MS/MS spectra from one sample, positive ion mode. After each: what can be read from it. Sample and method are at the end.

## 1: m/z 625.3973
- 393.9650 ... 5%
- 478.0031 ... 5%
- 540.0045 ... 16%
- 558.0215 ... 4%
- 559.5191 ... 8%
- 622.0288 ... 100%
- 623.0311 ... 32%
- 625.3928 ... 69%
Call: Ion formula probably C34H57O10+. This spectrum alone may not be enough to confirm it. Some main peaks are unassigned, so the spectrum may be mixed. Eluted at 11.3 min.

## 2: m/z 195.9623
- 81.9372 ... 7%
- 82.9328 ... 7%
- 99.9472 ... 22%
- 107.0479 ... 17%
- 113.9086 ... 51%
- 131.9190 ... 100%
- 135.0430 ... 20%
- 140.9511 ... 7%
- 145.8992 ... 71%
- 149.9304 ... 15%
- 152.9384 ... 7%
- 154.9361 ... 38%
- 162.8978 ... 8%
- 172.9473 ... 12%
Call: Reads as inorganic or metal-containing ion. (p = 0.80). Eluted at 12.5 min.

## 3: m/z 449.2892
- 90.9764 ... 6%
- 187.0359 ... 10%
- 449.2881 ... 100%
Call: Likely formula C24H42O6 ([M+Na]+, ion C24H42NaO6+). Another ion of the same compound would help confirm this. (p = 0.70). Eluted at 12.0 min.

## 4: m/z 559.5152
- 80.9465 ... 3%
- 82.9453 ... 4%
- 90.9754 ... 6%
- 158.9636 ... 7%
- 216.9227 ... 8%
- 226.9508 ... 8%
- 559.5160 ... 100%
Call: Reads as inorganic or metal-containing ion. (p = 0.80). Eluted at 11.2 min.

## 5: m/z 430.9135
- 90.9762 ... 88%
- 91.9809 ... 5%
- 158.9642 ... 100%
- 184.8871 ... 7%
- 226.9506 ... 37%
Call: Reads as salt cluster ion (C6H6O12Na7+). (p = 0.84). Eluted at 12.1 min.

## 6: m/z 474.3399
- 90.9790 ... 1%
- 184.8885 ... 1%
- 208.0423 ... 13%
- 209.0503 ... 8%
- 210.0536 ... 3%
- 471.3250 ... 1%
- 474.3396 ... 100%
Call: Candidate ion formulas, none certain: C29H48NO2S+, score 0.57. If right, neutral C29H47NO2S, [M+H]+. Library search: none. Eluted at 10.9 min.

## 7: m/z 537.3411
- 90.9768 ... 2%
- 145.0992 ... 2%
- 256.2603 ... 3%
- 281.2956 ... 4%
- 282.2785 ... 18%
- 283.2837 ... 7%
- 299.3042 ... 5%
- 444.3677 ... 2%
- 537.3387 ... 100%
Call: Ion formula probably C30H49O8+. A better scan would help confirm this. Eluted at 11.9 min.

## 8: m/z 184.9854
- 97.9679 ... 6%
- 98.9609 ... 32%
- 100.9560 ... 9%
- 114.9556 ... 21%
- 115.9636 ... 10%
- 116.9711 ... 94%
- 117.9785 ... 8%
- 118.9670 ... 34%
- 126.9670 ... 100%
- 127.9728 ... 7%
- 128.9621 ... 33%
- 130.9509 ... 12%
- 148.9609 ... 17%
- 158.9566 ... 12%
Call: Reads as inorganic or metal-containing ion. (p = 0.80). Eluted at 12.2 min.

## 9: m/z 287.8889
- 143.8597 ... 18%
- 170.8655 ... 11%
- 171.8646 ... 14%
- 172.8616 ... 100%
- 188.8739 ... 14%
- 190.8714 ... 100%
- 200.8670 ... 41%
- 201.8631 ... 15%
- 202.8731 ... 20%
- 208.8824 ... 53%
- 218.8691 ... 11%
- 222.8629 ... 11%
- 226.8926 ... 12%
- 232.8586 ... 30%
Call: Reads as inorganic or metal-containing ion. (p = 0.80). Eluted at 12.4 min.

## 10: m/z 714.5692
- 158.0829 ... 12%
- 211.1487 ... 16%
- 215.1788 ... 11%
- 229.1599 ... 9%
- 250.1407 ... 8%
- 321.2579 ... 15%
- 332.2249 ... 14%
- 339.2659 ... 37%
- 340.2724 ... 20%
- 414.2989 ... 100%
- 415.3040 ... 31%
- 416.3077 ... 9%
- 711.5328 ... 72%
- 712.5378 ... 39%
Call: The ion is C44H76NO6+. A better scan would help confirm this. Eluted at 10.2 min.

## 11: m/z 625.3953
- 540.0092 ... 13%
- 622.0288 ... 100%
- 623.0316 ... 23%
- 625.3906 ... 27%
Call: Ion formula probably C32H58NaO10+. Another ion of the same compound would help confirm this. Some main peaks are unassigned, so the spectrum may be mixed. Eluted at 12.0 min.

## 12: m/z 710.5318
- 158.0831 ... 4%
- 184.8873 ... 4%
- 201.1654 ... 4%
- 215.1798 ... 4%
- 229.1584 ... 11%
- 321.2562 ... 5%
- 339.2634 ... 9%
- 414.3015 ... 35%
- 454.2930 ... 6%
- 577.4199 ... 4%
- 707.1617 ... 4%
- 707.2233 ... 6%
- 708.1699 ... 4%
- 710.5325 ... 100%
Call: Ion formula probably C44H72NO6+. A better scan would help confirm this. Eluted at 10.2 min.

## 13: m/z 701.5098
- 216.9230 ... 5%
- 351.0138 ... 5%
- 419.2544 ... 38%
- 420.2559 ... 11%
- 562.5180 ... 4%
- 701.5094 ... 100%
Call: Ion formula probably C44H70NaO5+. A better scan would help confirm this. (p = 0.70). Eluted at 10.8 min.
Assigned peaks: 419.2544 C26H36NaO3+; 701.5094 C44H70NaO5+ precursor

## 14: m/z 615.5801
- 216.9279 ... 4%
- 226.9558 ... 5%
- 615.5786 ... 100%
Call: Reads as inorganic or metal-containing ion. A better scan would help confirm this. (p = 0.78). Eluted at 11.6 min.

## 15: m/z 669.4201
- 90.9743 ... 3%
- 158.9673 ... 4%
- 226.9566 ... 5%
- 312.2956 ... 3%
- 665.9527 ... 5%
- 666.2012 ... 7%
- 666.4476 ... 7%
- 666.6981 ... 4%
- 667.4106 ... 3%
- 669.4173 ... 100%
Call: The ion is C34H62NaO11+. Another ion of the same compound would help confirm this. Eluted at 12.0 min.

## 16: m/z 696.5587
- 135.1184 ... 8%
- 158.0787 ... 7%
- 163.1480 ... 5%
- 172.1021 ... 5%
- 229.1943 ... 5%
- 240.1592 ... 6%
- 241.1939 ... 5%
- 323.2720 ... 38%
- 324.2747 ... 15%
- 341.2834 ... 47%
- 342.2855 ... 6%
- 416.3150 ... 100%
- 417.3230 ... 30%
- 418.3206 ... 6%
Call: Likely CCCCCC=CCC=CCCCCCCCC(=O)OC1CCC2(C)C(CCC3C2CCC2(C)C(C(C)CCC(=O)NCC(=O)O)CCC32)C1 or a close isomer (C44H73NO5, [M+H]+). Class: Steroids and steroid derivatives. (p = 0.71). Eluted at 10.5 min.
Chance of each structure for C44H73NO5 [M+H]+: CCCCCC=CCC=CCCCCCCCC(=O)OC1CCC2(C)C(CCC3C2CCC2(C)C(C(C)CCC(=O)NCC(=O)O)CCC32)C1: 0.71; other: 0.29
Assigned peaks: 163.1480 C12H19+; 229.1943 C17H25+; 240.1592 C13H22NO3+; 241.1939 C18H25+; 323.2720 C24H35+; 341.2834 C24H37O+; 416.3150 C26H42NO3+; 417.3230 C26H43NO3+•

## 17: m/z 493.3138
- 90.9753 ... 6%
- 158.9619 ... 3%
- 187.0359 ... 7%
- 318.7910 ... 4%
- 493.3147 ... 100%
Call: Ion formula probably C26H46NaO7+. Another ion of the same compound would help confirm this. Eluted at 10.7 min.

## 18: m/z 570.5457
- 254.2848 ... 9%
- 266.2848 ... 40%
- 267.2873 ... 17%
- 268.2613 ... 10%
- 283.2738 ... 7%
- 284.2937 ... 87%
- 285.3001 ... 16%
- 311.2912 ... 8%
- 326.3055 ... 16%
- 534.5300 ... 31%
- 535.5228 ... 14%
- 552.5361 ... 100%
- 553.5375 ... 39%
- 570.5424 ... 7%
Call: Likely formula C35H71NO4 ([M+H]+, ion C35H72NO4+). A better scan would help confirm this. (p = 0.92). Eluted at 10.3 min.
Assigned peaks: 254.2848 C17H36N+; 266.2848 C18H36N+; 284.2937 C18H38NO+; 326.3055 C20H40NO2+; 552.5361 C35H70NO3+ (loss of H2O)

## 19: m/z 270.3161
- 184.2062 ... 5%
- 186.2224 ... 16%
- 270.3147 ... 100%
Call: The ion is C18H40N+. A better scan would help confirm this. Eluted at 12.1 min.

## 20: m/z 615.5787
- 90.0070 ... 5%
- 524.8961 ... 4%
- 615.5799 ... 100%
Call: Ion formula probably C38H76N2NaO2+. Another ion of the same compound would help confirm this. (p = 0.72). Eluted at 11.7 min.

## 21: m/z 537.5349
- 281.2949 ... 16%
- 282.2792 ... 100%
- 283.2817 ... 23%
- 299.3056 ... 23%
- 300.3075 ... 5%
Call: [M+H]+ of C34H68N2O2; a weak lead is N-[2-(hexadecanoylamino)ethyl]hexadecanamide, CCCCCCCCCCCCCCCC(=O)NCCNC(=O)CCCCCCCCCCCCCCC or something close to it. Class: Fatty Acyls. (p = 0.68). Eluted at 11.3 min.
Chance of each structure for C34H68N2O2 [M+H]+: N-[2-(hexadecanoylamino)ethyl]hexadecanamide, CCCCCCCCCCCCCCCC(=O)NCCNC(=O)CCCCCCCCCCCCCCC: 0.68; other: 0.32
Assigned peaks: 281.2949 C18H37N2+; 282.2792 C18H36NO+; 299.3056 C18H39N2O+

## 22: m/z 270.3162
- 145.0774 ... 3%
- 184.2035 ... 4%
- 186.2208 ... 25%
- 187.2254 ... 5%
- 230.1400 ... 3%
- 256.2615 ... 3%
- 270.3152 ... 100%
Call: The ion is C18H40N+. A better scan would help confirm this. (p = 0.95). Eluted at 12.1 min.
Assigned peaks: 186.2208 C12H28N+ (loss of C6H12); 270.3152 C18H40N+ precursor

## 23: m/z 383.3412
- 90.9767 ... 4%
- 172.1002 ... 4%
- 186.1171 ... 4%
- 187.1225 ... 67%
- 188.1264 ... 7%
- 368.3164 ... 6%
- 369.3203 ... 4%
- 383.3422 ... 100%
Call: Ion formula probably C26H43N2+. (p = 0.82). Eluted at 10.4 min.
Assigned peaks: 187.1225 C12H15N2+; 383.3422 C26H43N2+ precursor

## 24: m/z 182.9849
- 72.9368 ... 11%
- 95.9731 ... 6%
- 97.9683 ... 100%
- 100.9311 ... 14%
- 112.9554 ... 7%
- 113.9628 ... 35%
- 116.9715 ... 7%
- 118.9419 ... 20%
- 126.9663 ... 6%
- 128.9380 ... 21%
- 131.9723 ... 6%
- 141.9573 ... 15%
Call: Reads as inorganic or metal-containing ion. (p = 0.80). Eluted at 12.4 min.

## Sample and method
Organism or sample type: Homo sapiens
MS platform: maXis
Preparation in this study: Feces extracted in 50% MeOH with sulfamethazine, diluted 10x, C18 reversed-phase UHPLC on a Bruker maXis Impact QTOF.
Material: feces
Clinical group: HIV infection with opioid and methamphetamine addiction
Treatment: no buffer
Method: C18 RP-UHPLC, Bruker maXis Impact
Extract: 50% methanol
Study: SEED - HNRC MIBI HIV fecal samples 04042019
